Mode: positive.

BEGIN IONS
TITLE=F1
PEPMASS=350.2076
103.0536 7 C8H7+
119.0711 6 C5H11O3+
120.0810 100 C8H10N+
121.0848 7
191.1171 92 C11H15N2O+
192.1197 17
219.1129 36 C12H15N2O2+
220.1145 10
279.1701 25 C15H23N2O3+ (C3H5NO lost)
350.2045 8 C18H28N3O4+ (precursor)
END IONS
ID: Tentatively Ala-Phe-Leu, CC(C)CC(NC(=O)C(Cc1ccccc1)NC(=O)C(C)N)C(=O)O or a related isomer (C18H27N3O4, [M+H]+). (p = 0.50). RT 3.7 min.
Structure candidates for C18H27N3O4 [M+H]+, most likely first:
  Ala-Phe-Leu, CC(C)CC(NC(=O)C(Cc1ccccc1)NC(=O)C(C)N)C(=O)O, p=10%
  Ala-Phe-Ile, CCC(C)C(NC(=O)C(Cc1ccccc1)NC(=O)C(C)N)C(=O)O, p=6%
  not listed, p=84%

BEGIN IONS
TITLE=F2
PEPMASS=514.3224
143.1172 6 C7H15N2O+
185.1621 4
187.1075 100 C8H15N2O3+
188.1121 10
197.1275 20 C10H17N2O2+
215.1385 11 C10H19N2O3+
226.1191 5 C10H16N3O3+
300.1903 16 C14H26N3O4+
310.2113 16 C16H28N3O3+
514.3242 14 C24H44N5O7+ (precursor)
END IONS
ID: Ion C24H44N5O7+, likely [M+H]+ of C24H43N5O7; structure open. (p = 0.75). RT 3.6 min.

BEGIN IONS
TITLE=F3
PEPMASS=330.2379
120.0804 15 C8H10N+
136.0753 91 C8H10NO+
173.1287 13 C8H17N2O2+
185.1640 92 C10H21N2O+
201.1228 20 C9H17N2O3+
213.1594 100 C11H21N2O2+
214.1617 13
215.1412 11 C13H17N3+•
231.1674 19
330.2358 17 C16H32N3O4+ (precursor)
END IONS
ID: Ion C16H32N3O4+, likely [M+H]+ of C16H31N3O4; structure open. (p = 0.75). RT 3.3 min.

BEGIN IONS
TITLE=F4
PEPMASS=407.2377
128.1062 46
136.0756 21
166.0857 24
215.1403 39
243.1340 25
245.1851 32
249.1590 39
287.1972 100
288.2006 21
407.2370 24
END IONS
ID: Neutral losses: C6H10O5 to 245.1851. Low-mass fragments fit 136.0756 C8H10NO+. Often a marker: 136.0756 (tyrosine immonium); isomers are possible. RT 3.7 min.

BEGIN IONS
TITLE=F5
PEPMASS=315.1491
166.0810 6
173.1304 7
255.0919 6 C18H11N2+ (C3H8O lost)
257.1422 7
269.1034 10
270.1145 10 C19H14N2+•
271.1224 78 C19H15N2+ (C2H4O lost)
284.1189 6
297.1382 8 C21H17N2+ (H2O lost)
315.1488 100 C21H19N2O+ (precursor)
END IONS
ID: Ion C21H19N2O+, likely [M+H]+ of C21H18N2O; structure open. (p = 0.72). RT 4.2 min.
Structure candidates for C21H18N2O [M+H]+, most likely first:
  1-(N-acridin-9-ylanilino)ethanol, CC(O)N(c1ccccc1)c1c2ccccc2nc2ccccc12, p=13%
  not listed, p=87%

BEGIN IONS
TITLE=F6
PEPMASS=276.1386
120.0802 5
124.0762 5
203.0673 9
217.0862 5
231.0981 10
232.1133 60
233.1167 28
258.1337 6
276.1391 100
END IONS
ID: Low-mass fragments fit 124.0762 C7H10NO+. RT 4.1 min.

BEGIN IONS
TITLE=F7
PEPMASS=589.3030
333.1824 9 C21H23N3O+•
346.1906 16 C22H24N3O+
348.2062 21 C22H26N3O+
392.1951 8 C23H26N3O3+
406.2117 16 C24H28N3O3+
464.2182 32 C26H30N3O5+
465.2232 24
466.2302 8
587.2866 6
589.3033 100 C33H41N4O6+ (precursor)
END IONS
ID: Ion C33H41N4O6+, likely [M+H]+ of C33H40N4O6; structure open. Class: Tetrapyrroles and derivatives. (p = 0.82). RT 4.7 min.
Structure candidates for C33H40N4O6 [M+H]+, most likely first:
  CC=C1C(=CC2=NC(=Cc3[nH]c(CC4NC(=O)C(CC)=C4C)c(C)c3CCC(=O)O)C(CCC(=O)O)=C2C)NC(=O)C1C (in silico), p=10%
  not listed, p=90%

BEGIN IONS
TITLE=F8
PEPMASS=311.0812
108.0441 19 C6H6NO+
154.0606 5 C6H8N3O2+
155.0703 5 C8H11O3+
156.0110 16 C6H6NO2S+
156.0767 44 C6H10N3O2+
173.0577 5 C9H7N3O+•
218.0213 5
230.0813 4
245.1017 7
311.0810 100 C12H15N4O4S+ (precursor)
END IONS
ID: [M+H]+ of C12H14N4O4S, probably Sulfadimethoxine, COc1cc(NS(=O)(=O)c2ccc(N)cc2)nc(OC)n1. Class: Benzene and substituted derivatives. (p = 0.77). RT 4.2 min.
Structure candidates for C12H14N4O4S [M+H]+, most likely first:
  Sulfadimethoxine, COc1cc(NS(=O)(=O)c2ccc(N)cc2)nc(OC)n1, p=77%
  sulphamoprine, COc1cc(OC)nc(NS(=O)(=O)c2ccc(N)cc2)n1, p=9%
  Sulfadoxine, COc1ncnc(NS(=O)(=O)c2ccc(N)cc2)c1OC, p=5%
  not listed, p=9%

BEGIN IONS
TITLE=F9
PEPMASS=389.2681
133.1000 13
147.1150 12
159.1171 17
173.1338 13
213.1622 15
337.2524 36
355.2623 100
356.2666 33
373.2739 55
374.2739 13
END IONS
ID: Ion formula C24H37O4+; adduct and structure open. This ion alone may not settle the call. RT 4.4 min.

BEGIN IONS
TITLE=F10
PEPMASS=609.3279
124.0756 8 C7H10NO+
180.1024 100 C10H14NO2+
181.1055 14
182.0791 7
301.1552 6 C17H21N2O3+
303.1694 52 C17H23N2O3+
304.1724 15
358.1838 7
484.2424 15 C26H34N3O6+
609.3279 15 C33H45N4O7+ (precursor)
END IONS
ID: Ion C33H45N4O7+, likely [M+H]+ of C33H44N4O7; structure open. (p = 0.84). RT 4.6 min.
Structure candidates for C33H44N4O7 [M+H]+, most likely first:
  CCC1=C(C)C(Cc2[nH]c(Cc3[nH]c(CC4NC(=O)C(C)=C4CCO)c(C)c3CCC(=O)O)c(CCC(=O)O)c2C)NC1=O, p=30%
  CC=C1C(=O)NC(Cc2[nH]c(Cc3[nH]c(=CC4NC(=O)C(C)C4CC)c(=CO)c3CCC(=O)O)c(CCC(=O)O)c2C)C1C, p=4%
  CCC1C(=O)NC(Cc2[nH]c(Cc3[nH]c(C=C4NC(=O)C(C)C4CC)c(C)c3CCC(=O)O)c(CCC(=O)O)c2C)C1=CO, p=4%
  not listed, p=62%

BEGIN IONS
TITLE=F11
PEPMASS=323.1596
124.0747 24 C7H10NO+
136.0759 52 C8H10NO+
137.0774 6
164.0707 100 C9H10NO2+
165.0718 7
182.0809 96 C9H12NO3+
183.0835 15
183.1485 4
217.1341 4
323.1588 4 C16H23N2O5+ (precursor)
END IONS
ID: Best ion formula, uncertain: C16H23N2O5+. (p = 0.51). RT 3.6 min.

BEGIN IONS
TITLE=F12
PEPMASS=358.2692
120.0807 10 C8H10N+
199.1800 100 C11H23N2O+
213.1413 6
227.1755 62 C12H23N2O2+
228.1747 6 C16H22N+
229.1552 6 C11H21N2O3+
245.1869 24
245.2221 6 C13H29N2O2+
246.1980 6
358.2709 10 C18H36N3O4+ (precursor)
END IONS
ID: Ion C18H36N3O4+, likely [M+H]+ of C18H35N3O4; structure open. (p = 0.96). RT 3.8 min.
Structure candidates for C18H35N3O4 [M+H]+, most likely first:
  Leu-leu-leu, CC(C)CC(N)C(=O)NC(CC(C)C)C(=O)NC(CC(C)C)C(=O)O, p=17%
  Ile-Ile-Ile, CCC(C)C(N)C(=O)NC(C(=O)NC(C(=O)O)C(C)CC)C(C)CC, p=3%
  not listed, p=80%

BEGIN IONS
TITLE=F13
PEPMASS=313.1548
103.0541 12 C8H7+
110.0706 9
120.0810 100 C8H10N+
121.0840 8
143.1174 8 C7H15N2O+
157.1335 8
166.0853 16 C9H12NO2+
267.1073 7
267.1494 10 C17H19N2O+ (CH2O2 lost)
313.1534 39 C18H21N2O3+ (precursor)
END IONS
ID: Likely Phe-Phe, NC(Cc1ccccc1)C(=O)NC(Cc1ccccc1)C(=O)O or a close isomer (C18H20N2O3, [M+H]+). Class: Carboxylic acids and derivatives. This scan alone may not settle the call. (p = 0.80). RT 3.7 min.
Structure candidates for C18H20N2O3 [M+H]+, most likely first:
  Phe-Phe, NC(Cc1ccccc1)C(=O)NC(Cc1ccccc1)C(=O)O, p=80%
  not listed, p=20%

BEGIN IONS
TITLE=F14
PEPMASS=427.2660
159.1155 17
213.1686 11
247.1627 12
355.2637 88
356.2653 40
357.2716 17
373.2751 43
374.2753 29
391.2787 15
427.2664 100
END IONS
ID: Unknown. RT 4.7 min.

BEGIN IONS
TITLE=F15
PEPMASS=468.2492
110.0705 25 C5H8N3+
156.0757 16 C6H10N3O2+
271.1428 12 C16H19N2O2+
285.1601 50 C17H21N2O2+
286.1617 9
343.1656 17 C19H23N2O4+
344.1721 100 C19H24N2O4+•
345.1759 22
466.2885 17
468.2482 91 C26H34N3O5+ (precursor)
END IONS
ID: Best ion formula, uncertain: C26H34N3O5+. This spectrum alone may not be enough to confirm it. (p = 0.63). RT 4.1 min.

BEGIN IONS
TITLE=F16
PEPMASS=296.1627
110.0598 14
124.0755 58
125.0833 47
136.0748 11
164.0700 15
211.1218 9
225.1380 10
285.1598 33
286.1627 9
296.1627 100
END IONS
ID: Low-mass fragments fit 124.0755 C7H10NO+, 110.0598 C6H8NO+. RT 4.3 min.

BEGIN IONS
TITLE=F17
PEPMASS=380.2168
120.0801 13 C8H10N+
142.1190 13
175.1187 6
187.1432 100 C9H19N2O2+
188.1451 14
215.1388 41 C10H19N2O3+
221.1286 12 C12H17N2O2+
249.1245 14
272.1693 9
380.2208 11 C19H30N3O5+ (precursor)
END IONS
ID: Tentatively Thr-Leu-Phe, CC(C)CC(NC(=O)C(N)C(C)O)C(=O)NC(Cc1ccccc1)C(=O)O or a related isomer (C19H29N3O5, [M+H]+). Class: Polypeptides. (p = 0.52). RT 3.7 min.
Structure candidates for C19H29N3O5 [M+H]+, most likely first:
  Thr-Leu-Phe, CC(C)CC(NC(=O)C(N)C(C)O)C(=O)NC(Cc1ccccc1)C(=O)O, p=17%
  Thr-Ile-Phe, CCC(C)C(NC(=O)C(N)C(C)O)C(=O)NC(Cc1ccccc1)C(=O)O, p=8%
  not listed, p=75%

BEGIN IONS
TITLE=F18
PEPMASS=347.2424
105.0701 10 C8H9+
121.1008 10 C9H13+
153.0910 8 C9H13O2+
155.1062 7 C9H15O2+
257.1903 9 C18H25O+ (H10O5 lost)
265.2188 9
275.2005 48 C18H27O2+ (H8O4 lost)
293.2110 100 C18H29O3+ (3 H2O lost)
294.2145 16
311.2192 34
END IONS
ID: Ion C18H35O6+, likely [M+H]+ of C18H34O6; structure open. Class: Fatty Acyls. (p = 0.95). RT 4.7 min.
Structure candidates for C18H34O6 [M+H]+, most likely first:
  Phloionic acid, O=C(O)CCCCCCCC(O)C(O)CCCCCCCC(=O)O, p=30%
  not listed, p=70%

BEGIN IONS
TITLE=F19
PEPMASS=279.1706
103.0538 14 C8H7+
120.0815 100 C8H10N+
121.0840 9
132.1018 3
166.0860 4
233.1638 3
279.1690 20 C15H23N2O3+ (precursor)
END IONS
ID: Tentatively 2-[[(2S)-2-amino-3-phenylpropanoyl]amino]hexanoic acid, CCCCC(NC(=O)C(N)Cc1ccccc1)C(=O)O or a related isomer (C15H22N2O3, [M+H]+). Class: Carboxylic acids and derivatives. (p = 0.52). RT 3.5 min.

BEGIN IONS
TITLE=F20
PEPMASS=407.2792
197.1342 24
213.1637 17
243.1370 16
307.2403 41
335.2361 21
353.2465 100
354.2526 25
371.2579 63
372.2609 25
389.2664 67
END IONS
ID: Likely 3-alpha-7-beta-12-keto, CC(CCC(=O)O)C1CCC2C3C(O)CC4CC(O)CCC4(C)C3CC(=O)C12C or a close isomer (C24H38O5, [M+H]+). RT 4.6 min.

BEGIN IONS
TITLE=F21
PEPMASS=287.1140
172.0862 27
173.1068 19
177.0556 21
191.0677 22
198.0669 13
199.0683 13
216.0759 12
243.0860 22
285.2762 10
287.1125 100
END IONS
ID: Ion C14H15N4O3+, likely [M+H]+ of C14H14N4O3; structure open. RT 3.5 min.

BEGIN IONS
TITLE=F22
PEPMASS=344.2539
185.1647 100 C10H21N2O+
186.1692 15
199.1807 29 C11H23N2O+
213.1605 96 C11H21N2O2+
214.1608 22
227.1738 19
229.1554 13 C11H21N2O3+
231.1691 36
245.1860 24 C12H25N2O3+ (C5H9NO lost)
342.2379 13
END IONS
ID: Tentatively Ile-Val-Leu, CCC(C)C(N)C(=O)NC(C(=O)NC(CC(C)C)C(=O)O)C(C)C or a related isomer (C17H33N3O4, [M+H]+). Class: Polypeptides. (p = 0.50). RT 3.6 min.

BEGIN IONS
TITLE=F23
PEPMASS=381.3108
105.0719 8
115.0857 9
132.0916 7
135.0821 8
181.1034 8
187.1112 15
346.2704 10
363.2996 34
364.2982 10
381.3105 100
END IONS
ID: Best ion formula, uncertain: C22H41N2O3+. This scan alone may not settle the call. RT 4.5 min.

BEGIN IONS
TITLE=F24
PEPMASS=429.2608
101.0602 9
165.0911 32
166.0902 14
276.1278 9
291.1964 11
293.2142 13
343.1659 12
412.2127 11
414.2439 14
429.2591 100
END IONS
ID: Ion formula C24H38NaO5+; adduct and structure open. This scan alone may not settle the call. RT 4.6 min.

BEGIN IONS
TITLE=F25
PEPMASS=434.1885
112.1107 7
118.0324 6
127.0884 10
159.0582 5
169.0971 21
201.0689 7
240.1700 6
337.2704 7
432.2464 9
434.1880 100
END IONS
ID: Low-mass fragments fit 169.0971 C8H13N2O2+. RT 0.5 min.

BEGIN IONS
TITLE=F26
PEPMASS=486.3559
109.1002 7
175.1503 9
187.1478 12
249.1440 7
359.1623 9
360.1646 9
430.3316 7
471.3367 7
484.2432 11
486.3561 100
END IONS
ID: Best ion formula, uncertain: C30H48NO4+. This scan alone may not settle the call. RT 4.7 min.

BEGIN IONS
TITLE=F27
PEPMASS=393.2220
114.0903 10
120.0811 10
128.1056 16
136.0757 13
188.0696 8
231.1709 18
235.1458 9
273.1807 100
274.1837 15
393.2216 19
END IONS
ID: Low-mass fragments fit 136.0757 C8H10NO+, 120.0811 C8H10N+. RT 3.5 min.

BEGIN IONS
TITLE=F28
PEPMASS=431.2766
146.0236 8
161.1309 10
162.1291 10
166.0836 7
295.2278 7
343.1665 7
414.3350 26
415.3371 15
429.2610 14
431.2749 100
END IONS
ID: Best ion formula, uncertain: C24H40NaO5+. This scan alone may not settle the call. RT 4.7 min.

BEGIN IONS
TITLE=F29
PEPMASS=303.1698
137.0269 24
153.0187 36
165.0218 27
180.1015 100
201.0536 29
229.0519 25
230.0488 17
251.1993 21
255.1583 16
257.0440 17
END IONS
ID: Best ion formula, uncertain: C17H23N2O3+. This scan alone may not settle the call. RT 4.4 min.

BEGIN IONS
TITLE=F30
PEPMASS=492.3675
107.0878 7
120.0814 11 C8H10N+
128.0710 11 C6H10NO2+
132.1006 9
173.1339 5
279.1692 9
299.2389 8
474.3563 100 C29H48NO4+ (H2O lost)
475.3577 29
476.3600 7
END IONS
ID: Best ion formula, uncertain: C29H50NO5+. This scan alone may not settle the call. (p = 0.66). RT 4.2 min.

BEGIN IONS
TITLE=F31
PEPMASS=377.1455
120.0801 13 C8H10N+
172.0878 27 C12H12O+•
186.1247 6
200.1288 9
216.0773 7 C11H10N3O2+
243.0874 51 C12H11N4O2+
244.0907 12
323.1948 7
359.2176 7
377.1441 100 C17H21N4O6+ (precursor)
END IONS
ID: [M+H]+ of C17H20N4O6; best candidate, uncertain: Riboflavin, Cc1cc2nc3c(=O)[nH]c(=O)nc-3n(CC(O)C(O)C(O)CO)c2cc1C. Class: Pteridines and derivatives. (p = 0.58). RT 3.3 min.
Structure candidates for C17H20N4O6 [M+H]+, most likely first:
  Riboflavin, Cc1cc2nc3c(=O)[nH]c(=O)nc-3n(CC(O)C(O)C(O)CO)c2cc1C, p=58%
  Cc1ccc2c(nc3c(=O)[nH]c(=O)nc-3n2CC(O)C(O)C(O)CO)c1C, p=9%
  Cc1cc2nc3c(=O)n(O)c(=O)nc-3n(CC(O)C(O)CCO)c2cc1C (in silico), p=3%
  not listed, p=30%

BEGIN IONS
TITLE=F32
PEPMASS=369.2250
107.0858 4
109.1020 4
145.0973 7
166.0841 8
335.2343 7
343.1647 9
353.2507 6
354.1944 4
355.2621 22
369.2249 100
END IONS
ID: Ion formula C18H34NaO6+; adduct and structure open. This ion alone may not settle the call. RT 4.7 min.

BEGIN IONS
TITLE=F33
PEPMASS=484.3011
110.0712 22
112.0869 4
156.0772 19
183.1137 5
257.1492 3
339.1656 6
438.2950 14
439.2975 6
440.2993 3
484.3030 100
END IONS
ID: Neutral losses: CH2O2 to 438.2950. Low-mass fragments fit 112.0869 C5H10N3+, 110.0712 C5H8N3+. Often a marker: 110.0712 (histidine immonium); isomers are possible. RT 4.0 min.

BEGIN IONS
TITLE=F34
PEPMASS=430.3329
110.0621 5
128.0700 16 C6H10NO2+
161.1322 10 C12H17+
166.0858 11 C9H12NO2+
180.1004 7
255.1316 7
293.2109 7 C18H29O3+
343.1658 6
344.1662 5
430.3304 100 C27H44NO3+ (precursor)
END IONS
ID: Best ion formula, uncertain: C27H44NO3+. (p = 0.66). RT 4.4 min.

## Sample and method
Organism or sample type: Homo sapiens
Acquired on: maXis
Study design: Fecal samples from people with cystic fibrosis were profiled by LC-MS for GNPS analysis.
Sample: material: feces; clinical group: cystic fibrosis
Project: CF Fecal study
Repository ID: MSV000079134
